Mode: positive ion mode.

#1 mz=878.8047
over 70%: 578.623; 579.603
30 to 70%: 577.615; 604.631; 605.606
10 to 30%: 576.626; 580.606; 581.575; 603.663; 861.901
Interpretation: Tentative composition C55H106NO6+. The selected precursor is its M+2 isotope peak. RT = 28.2 min

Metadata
Mass spectrometer: LTQ Velos ETD
Sample: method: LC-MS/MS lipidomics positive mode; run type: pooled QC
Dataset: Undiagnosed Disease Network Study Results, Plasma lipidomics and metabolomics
